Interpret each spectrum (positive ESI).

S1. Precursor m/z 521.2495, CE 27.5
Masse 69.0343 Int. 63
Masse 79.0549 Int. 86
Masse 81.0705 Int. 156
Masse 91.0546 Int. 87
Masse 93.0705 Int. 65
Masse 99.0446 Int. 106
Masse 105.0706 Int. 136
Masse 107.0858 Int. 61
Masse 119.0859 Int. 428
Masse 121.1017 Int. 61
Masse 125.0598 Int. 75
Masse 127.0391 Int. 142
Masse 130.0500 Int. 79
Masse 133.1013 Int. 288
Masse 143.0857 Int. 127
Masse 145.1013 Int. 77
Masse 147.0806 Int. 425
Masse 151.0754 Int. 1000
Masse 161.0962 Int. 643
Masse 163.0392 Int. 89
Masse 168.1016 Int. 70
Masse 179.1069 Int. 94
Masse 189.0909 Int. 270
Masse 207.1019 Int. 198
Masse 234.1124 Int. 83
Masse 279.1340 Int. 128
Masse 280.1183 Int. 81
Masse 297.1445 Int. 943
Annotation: Ion formula probably C26H37N2O9+.
Annotated peaks: m/z 69.0343 C4H5O+; m/z 79.0549 C6H7+; m/z 81.0705 C6H9+; m/z 91.0546 C7H7+; m/z 93.0705 C7H9+; m/z 99.0446 C5H7O2+; m/z 105.0706 C8H9+; m/z 107.0858 C8H11+; m/z 119.0859 C9H11+; m/z 121.1017 C9H13+; m/z 125.0598 C7H9O2+; m/z 127.0391 C6H7O3+; m/z 130.0500 C5H8NO3+; m/z 133.1013 C10H13+; m/z 143.0857 C11H11+; m/z 145.1013 C11H13+; m/z 147.0806 C10H11O+; m/z 151.0754 C9H11O2+; m/z 161.0962 C11H13O+; m/z 163.0392 C9H7O3+; m/z 168.1016 C9H14NO2+; m/z 179.1069 C11H15O2+; m/z 189.0909 C12H13O2+; m/z 207.1019 C12H15O3+; m/z 234.1124 C13H16NO3+; m/z 279.1340 C14H19N2O4+; m/z 280.1183 C14H18NO5+; m/z 297.1445 C14H21N2O5+

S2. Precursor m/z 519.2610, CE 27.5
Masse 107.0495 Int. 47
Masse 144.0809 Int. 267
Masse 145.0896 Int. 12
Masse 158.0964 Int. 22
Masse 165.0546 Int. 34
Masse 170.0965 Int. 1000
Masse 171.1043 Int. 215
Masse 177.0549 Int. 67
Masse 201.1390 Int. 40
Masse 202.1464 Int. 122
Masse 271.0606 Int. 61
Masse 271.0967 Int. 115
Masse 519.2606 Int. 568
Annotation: Small ions: 170.0965 C12H12N+, 144.0809 C10H10N+. Candidate ion formulas, none certain: C29H35N4O5+ (score 0.10, explains 97%). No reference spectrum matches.

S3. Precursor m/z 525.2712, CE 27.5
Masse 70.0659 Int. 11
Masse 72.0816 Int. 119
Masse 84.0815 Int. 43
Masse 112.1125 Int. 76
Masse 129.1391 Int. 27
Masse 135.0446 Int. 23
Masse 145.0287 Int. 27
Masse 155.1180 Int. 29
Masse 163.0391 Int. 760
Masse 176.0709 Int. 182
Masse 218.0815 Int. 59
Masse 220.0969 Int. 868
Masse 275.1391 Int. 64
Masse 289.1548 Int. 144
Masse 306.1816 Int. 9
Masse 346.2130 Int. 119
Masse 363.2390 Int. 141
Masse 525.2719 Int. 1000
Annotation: Likely formula C28H36N4O6 ([M+H]+, ion C28H37N4O6+).
Ranked candidates for C28H36N4O6 [M+H]+: O=C(C=CC1=CC(=O)C(=O)C=C1)NCCCNCCCCNCCCNC(=O)C=Cc1ccc(O)c(O)c1 (in silico) 0.08; O=C(C=Cc1ccc(O)c(O)c1)NCCCNCCCCNC(=O)CCNC(=O)C=Cc1ccc(O)cc1 (in silico) 0.07; other 0.85
Annotated peaks: m/z 72.0816 C4H10N+; m/z 84.0815 C5H10N+; m/z 112.1125 C7H14N+; m/z 163.0391 C9H7O3+; m/z 176.0709 C10H10NO2+; m/z 218.0815 C12H12NO3+; m/z 220.0969 C12H14NO3+; m/z 275.1391 C15H19N2O3+; m/z 289.1548 C16H21N2O3+; m/z 346.2130 C19H28N3O3+ (C9H9NO3 lost); m/z 363.2390 C19H31N4O3+ (C9H6O3 lost); m/z 525.2719 C28H37N4O6+ (precursor)

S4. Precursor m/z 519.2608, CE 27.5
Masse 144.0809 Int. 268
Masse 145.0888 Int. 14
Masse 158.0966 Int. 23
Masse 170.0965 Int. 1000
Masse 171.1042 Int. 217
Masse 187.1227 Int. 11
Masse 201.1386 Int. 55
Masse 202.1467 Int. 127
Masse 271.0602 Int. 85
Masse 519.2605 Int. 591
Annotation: Small ions: 170.0965 C12H12N+, 144.0809 C10H10N+. Candidate ion formulas, none certain: C29H35N4O5+ (score 0.21, explains 100%). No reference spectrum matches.

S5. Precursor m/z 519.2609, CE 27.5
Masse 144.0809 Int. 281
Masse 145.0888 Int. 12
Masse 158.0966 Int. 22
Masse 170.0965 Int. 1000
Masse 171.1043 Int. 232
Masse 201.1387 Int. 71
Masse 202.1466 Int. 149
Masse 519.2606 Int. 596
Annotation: Small ions: 170.0965 C12H12N+, 144.0809 C10H10N+. Candidate ion formulas, none certain: C29H35N4O5+ (score 0.13, explains 100%). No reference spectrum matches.

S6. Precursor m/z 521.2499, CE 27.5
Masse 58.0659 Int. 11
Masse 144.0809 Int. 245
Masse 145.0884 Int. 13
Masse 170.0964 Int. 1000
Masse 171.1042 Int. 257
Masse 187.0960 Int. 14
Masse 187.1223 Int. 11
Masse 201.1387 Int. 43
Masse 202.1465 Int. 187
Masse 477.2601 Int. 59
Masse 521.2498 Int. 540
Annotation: Candidate ion formulas, none certain: C26H37N2O9+ (score 0.57, explains 90%). Under C26H37N2O9+: fragment formulas: 477.2601 C25H37N2O7+, 201.1387 C13H17N2+, 170.0964 C12H12N+, 144.0809 C10H10N+. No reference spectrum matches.

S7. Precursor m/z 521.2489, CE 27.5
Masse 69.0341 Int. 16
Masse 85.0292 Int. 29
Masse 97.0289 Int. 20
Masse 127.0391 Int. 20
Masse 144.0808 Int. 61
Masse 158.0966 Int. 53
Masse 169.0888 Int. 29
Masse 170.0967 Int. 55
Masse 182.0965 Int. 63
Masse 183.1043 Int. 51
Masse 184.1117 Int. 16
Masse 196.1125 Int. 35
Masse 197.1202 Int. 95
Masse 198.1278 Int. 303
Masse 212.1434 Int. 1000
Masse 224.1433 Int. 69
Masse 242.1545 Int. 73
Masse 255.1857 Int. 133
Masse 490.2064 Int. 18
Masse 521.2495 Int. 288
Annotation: Ion formula probably C26H37N2O9+.
Annotated peaks: m/z 144.0808 C10H10N+; m/z 158.0966 C11H12N+; m/z 170.0967 C12H12N+; m/z 182.0965 C13H12N+; m/z 198.1278 C14H16N+; m/z 212.1434 C15H18N+; m/z 224.1433 C16H18N+; m/z 242.1545 C16H20NO+; m/z 255.1857 C17H23N2+; m/z 521.2495 C26H37N2O9+ (precursor)

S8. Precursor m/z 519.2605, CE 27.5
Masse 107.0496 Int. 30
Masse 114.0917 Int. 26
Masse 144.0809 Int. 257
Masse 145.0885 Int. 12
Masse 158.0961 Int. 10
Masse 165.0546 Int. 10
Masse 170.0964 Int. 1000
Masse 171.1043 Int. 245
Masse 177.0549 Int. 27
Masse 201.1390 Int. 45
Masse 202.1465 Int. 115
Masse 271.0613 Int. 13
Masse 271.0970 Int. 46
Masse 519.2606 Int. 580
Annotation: Small ions: 170.0964 C12H12N+, 144.0809 C10H10N+. Candidate ion formulas, none certain: C29H35N4O5+ (score 0.24, explains 97%). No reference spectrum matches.

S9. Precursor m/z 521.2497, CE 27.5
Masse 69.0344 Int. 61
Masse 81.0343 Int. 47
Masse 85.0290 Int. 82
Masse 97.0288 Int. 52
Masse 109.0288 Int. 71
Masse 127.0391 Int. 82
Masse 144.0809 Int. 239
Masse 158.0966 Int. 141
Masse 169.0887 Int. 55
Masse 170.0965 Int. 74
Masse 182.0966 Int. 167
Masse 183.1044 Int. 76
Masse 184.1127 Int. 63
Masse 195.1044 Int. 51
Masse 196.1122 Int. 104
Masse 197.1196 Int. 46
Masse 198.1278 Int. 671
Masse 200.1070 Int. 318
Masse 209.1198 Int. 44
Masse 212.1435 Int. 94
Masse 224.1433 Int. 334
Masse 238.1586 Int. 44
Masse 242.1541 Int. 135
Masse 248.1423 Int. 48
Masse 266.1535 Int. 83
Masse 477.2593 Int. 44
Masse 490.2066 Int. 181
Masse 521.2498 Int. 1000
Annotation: Small ions: 170.0965 C12H12N+, 158.0966 C11H12N+, 144.0809 C10H10N+, 127.0391 C6H7O3+, 109.0288 C6H5O2+, 97.0288 C5H5O2+, 85.0290 C4H5O2+. Candidate ion formulas, none certain: C26H37N2O9+ (score 0.49, explains 97%). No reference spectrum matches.

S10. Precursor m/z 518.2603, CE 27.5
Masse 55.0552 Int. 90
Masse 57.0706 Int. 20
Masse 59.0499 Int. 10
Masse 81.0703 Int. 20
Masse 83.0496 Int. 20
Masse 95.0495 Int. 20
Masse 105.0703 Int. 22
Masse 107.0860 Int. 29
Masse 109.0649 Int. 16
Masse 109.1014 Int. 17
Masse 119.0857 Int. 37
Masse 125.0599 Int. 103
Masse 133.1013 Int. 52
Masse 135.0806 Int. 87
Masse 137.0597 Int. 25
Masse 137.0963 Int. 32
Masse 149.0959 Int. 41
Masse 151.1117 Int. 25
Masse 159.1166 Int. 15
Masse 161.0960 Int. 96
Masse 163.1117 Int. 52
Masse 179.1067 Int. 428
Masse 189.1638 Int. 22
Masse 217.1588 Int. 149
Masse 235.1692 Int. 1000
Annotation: Likely formula C24H36O11 ([M+NH4]+, ion C24H40NO11+).
Annotated peaks: m/z 55.0552 C4H7+; m/z 125.0599 C7H9O2+; m/z 133.1013 C10H13+; m/z 135.0806 C9H11O+; m/z 149.0959 C10H13O+; m/z 161.0960 C11H13O+; m/z 163.1117 C11H15O+; m/z 179.1067 C11H15O2+; m/z 217.1588 C15H21O+; m/z 235.1692 C15H23O2+

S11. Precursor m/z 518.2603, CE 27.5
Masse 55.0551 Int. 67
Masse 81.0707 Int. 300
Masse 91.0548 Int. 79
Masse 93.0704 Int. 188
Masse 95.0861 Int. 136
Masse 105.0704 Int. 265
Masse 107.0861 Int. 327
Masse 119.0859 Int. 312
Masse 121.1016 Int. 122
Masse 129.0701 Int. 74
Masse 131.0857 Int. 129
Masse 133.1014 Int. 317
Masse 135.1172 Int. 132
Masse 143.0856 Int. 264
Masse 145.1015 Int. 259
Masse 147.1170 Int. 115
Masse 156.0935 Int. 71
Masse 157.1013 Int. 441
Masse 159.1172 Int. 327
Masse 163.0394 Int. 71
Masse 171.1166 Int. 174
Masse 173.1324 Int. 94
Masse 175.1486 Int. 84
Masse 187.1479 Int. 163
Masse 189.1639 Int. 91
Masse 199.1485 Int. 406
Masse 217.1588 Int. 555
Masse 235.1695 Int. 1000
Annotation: Ion formula probably C24H40NO11+.
Annotated peaks: m/z 55.0551 C4H7+; m/z 81.0707 C6H9+; m/z 91.0548 C7H7+; m/z 93.0704 C7H9+; m/z 95.0861 C7H11+; m/z 105.0704 C8H9+; m/z 107.0861 C8H11+; m/z 119.0859 C9H11+; m/z 121.1016 C9H13+; m/z 129.0701 C10H9+; m/z 131.0857 C10H11+; m/z 133.1014 C10H13+; m/z 135.1172 C10H15+; m/z 143.0856 C11H11+; m/z 145.1015 C11H13+; m/z 147.1170 C11H15+; m/z 157.1013 C12H13+; m/z 159.1172 C12H15+; m/z 163.0394 C9H7O3+; m/z 171.1166 C13H15+; m/z 173.1324 C13H17+; m/z 175.1486 C13H19+; m/z 187.1479 C14H19+; m/z 189.1639 C14H21+; m/z 199.1485 C15H19+; m/z 217.1588 C15H21O+; m/z 235.1695 C15H23O2+

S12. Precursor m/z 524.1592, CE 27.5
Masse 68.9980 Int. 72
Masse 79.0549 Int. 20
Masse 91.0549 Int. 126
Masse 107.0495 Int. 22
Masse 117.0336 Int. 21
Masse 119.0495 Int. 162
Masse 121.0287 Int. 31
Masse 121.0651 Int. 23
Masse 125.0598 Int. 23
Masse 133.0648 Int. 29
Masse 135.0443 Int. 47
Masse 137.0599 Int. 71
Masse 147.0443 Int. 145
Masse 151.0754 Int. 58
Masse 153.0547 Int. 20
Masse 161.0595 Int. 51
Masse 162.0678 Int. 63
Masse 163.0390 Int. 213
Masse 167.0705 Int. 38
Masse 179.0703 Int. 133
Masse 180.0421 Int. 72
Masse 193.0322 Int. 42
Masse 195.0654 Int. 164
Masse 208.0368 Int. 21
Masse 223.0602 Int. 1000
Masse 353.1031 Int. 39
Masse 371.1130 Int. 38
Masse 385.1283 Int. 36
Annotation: Candidate ion formulas, none certain: C24H30NO10S+ (score 0.73, explains 96%). Under C24H30NO10S+: assigned ions: 223.0602 C11H11O5+, 195.0654 C10H11O4+, 193.0322 C10H9O2S+, 179.0703 C10H11O3+, 163.0390 C9H7O3+, 161.0595 C10H9O2+, 151.0754 C9H11O2+, 147.0443 C9H7O2+, 137.0599 C8H9O2+, 135.0443 C8H7O2+, 119.0495 C8H7O+, 91.0549 C7H7+, 68.9980 C3HO2+. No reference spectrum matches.

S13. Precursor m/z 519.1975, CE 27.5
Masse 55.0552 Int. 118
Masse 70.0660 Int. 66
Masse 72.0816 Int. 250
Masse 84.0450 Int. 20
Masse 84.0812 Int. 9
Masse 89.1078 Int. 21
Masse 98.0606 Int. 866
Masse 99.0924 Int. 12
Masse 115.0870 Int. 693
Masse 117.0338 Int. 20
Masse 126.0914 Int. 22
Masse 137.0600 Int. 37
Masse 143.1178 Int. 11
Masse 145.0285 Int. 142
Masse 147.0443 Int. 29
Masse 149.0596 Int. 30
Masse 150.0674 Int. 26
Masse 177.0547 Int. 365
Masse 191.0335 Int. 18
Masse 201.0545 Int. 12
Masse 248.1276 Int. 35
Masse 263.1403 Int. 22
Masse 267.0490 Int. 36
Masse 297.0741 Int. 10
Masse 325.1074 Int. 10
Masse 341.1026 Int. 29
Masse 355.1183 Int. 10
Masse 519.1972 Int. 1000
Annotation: Small ions: 115.0870 C5H11N2O+, 98.0606 C5H8NO+. Candidate ion formulas, none certain: C25H31N2O10+ (score 0.35, explains 73%). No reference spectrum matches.

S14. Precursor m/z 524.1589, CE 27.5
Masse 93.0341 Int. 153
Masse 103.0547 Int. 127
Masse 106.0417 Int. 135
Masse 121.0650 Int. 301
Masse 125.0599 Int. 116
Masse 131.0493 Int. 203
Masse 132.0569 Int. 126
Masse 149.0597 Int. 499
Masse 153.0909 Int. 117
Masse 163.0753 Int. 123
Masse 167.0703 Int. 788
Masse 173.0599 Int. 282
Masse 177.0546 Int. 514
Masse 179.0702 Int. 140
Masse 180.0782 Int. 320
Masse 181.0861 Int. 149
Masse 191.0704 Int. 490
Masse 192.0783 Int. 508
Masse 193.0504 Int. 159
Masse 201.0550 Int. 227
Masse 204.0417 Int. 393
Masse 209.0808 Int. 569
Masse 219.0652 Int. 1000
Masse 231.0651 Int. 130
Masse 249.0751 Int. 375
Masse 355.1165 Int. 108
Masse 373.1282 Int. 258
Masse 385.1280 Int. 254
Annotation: Ion formula probably C24H30NO10S+.
Annotated peaks: m/z 93.0341 C6H5O+; m/z 103.0547 C8H7+; m/z 106.0417 C7H6O+•; m/z 121.0650 C8H9O+; m/z 125.0599 C7H9O2+; m/z 131.0493 C9H7O+; m/z 132.0569 C9H8O+•; m/z 149.0597 C9H9O2+; m/z 153.0909 C9H13O2+; m/z 163.0753 C10H11O2+; m/z 167.0703 C9H11O3+; m/z 173.0599 C11H9O2+; m/z 177.0546 C10H9O3+; m/z 179.0702 C10H11O3+; m/z 180.0782 C10H12O3+•; m/z 181.0861 C10H13O3+; m/z 191.0704 C11H11O3+; m/z 192.0783 C11H12O3+•; m/z 193.0504 C10H9O4+; m/z 201.0550 C12H9O3+; m/z 204.0417 C11H8O4+•; m/z 209.0808 C11H13O4+; m/z 219.0652 C12H11O4+; m/z 231.0651 C13H11O4+; m/z 373.1282 C20H21O7+ (C4H9NO3S lost); m/z 385.1280 C21H21O7+ (C3H9NO3S lost)

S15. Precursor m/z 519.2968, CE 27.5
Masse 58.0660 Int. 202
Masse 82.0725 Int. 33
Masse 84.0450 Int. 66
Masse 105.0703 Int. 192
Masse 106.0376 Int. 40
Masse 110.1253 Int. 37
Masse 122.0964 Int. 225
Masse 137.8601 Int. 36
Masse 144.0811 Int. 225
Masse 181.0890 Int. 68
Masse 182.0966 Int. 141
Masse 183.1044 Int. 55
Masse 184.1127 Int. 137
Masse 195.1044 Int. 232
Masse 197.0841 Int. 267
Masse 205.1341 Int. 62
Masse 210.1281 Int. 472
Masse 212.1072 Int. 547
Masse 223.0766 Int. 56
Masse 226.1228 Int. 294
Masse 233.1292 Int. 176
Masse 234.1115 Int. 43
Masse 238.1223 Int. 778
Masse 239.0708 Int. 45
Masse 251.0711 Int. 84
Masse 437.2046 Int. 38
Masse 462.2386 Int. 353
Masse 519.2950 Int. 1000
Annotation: Ion formula probably C30H39N4O4+.
Ranked candidates for C30H38N4O4 [M+H]+: Epelsiban, CCC(C)C1C(=O)NC(C2Cc3ccccc3C2)C(=O)N1C(C(=O)N1CCOCC1)c1ccc(C)nc1C 0.25; other 0.75
Annotated peaks: m/z 58.0660 C3H8N+; m/z 84.0450 C4H6NO+; m/z 105.0703 C8H9+; m/z 122.0964 C8H12N+; m/z 144.0811 C10H10N+; m/z 182.0966 C13H12N+; m/z 184.1127 C13H14N+; m/z 195.1044 C14H13N+•; m/z 197.0841 C13H11NO+•; m/z 205.1341 C12H17N2O+; m/z 210.1281 C15H16N+; m/z 212.1072 C14H14NO+; m/z 223.0766 C15H11O2+; m/z 226.1228 C15H16NO+; m/z 233.1292 C13H17N2O2+; m/z 238.1223 C16H16NO+; m/z 239.0708 C15H11O3+; m/z 251.0711 C16H11O3+; m/z 462.2386 C27H32N3O4+ (C3H7N lost); m/z 519.2950 C30H39N4O4+ (precursor)

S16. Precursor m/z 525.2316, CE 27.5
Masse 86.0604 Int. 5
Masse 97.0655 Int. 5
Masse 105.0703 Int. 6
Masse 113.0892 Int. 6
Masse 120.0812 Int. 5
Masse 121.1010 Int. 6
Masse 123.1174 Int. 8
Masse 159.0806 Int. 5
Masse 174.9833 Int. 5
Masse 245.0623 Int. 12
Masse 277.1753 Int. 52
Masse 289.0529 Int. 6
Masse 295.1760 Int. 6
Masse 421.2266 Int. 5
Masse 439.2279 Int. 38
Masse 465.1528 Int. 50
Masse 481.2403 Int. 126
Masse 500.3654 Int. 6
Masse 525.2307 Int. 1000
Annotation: Ion formula probably C24H38NaO11+. This spectrum alone may not be enough to confirm it.

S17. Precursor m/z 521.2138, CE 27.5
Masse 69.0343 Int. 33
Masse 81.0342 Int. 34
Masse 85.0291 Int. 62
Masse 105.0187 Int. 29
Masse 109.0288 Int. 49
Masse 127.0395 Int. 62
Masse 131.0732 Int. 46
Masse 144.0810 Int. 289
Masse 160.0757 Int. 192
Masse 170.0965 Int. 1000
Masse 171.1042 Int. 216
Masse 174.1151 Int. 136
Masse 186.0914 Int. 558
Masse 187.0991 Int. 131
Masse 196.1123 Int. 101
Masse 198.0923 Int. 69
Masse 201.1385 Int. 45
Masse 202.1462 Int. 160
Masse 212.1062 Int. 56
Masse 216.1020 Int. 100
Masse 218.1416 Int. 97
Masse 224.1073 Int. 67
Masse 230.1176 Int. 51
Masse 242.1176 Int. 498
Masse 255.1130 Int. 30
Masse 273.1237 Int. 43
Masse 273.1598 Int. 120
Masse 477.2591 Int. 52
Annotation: Small ions: 170.0965 C12H12N+, 144.0810 C10H10N+, 127.0395 C6H7O3+, 85.0291 C4H5O2+. Candidate ion formulas, none certain: C25H33N2O10+ (score 0.24, explains 94%); C26H37N2O5S2+ (score 0.13, explains 94%). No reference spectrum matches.

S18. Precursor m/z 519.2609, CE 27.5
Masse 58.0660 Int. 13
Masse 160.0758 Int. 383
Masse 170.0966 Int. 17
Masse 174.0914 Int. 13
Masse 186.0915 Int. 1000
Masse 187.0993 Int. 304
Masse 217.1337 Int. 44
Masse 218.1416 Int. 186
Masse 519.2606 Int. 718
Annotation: Candidate ion formulas, none certain: C29H35N4O5+ (score 0.11, explains 96%). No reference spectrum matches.

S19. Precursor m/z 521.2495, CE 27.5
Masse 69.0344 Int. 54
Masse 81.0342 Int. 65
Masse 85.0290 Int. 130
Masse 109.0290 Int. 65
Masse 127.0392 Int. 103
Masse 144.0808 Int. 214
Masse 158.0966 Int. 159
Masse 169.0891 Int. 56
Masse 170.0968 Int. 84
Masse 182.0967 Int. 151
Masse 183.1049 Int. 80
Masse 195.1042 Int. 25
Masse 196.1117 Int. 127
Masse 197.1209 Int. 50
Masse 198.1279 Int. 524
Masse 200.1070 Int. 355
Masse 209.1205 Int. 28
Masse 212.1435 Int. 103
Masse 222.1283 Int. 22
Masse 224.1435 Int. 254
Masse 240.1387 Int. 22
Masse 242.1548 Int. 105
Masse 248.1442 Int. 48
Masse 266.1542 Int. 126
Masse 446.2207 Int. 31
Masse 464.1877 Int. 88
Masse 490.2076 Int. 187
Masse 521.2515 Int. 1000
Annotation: Mass differences fit CH5N to 490.2076. Candidate ion formulas, none certain: C26H37N2O9+ (score 0.55, explains 85%). Under C26H37N2O9+: peaks explained: 490.2076 C25H32NO9+, 266.1542 C18H20NO+, 248.1442 C18H18N+, 242.1548 C16H20NO+, 240.1387 C16H18NO+, 224.1435 C16H18N+, 222.1283 C16H16N+, 212.1435 C15H18N+, 200.1070 C13H14NO+, 198.1279 C14H16N+, 196.1117 C14H14N+, 182.0967 C13H12N+, 170.0968 C12H12N+, 158.0966 C11H12N+, 144.0808 C10H10N+, 127.0392 C6H7O3+, 109.0290 C6H5O2+, 85.0290 C4H5O2+, 81.0342 C5H5O+, 69.0344 C4H5O+. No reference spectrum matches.

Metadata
Species named by the depositors: Selaginella moellendorffii
MS platform: Q Exactive
Study: Reference metabolome of Selaginella moellendorffii, several tissues, redundant spectra removed
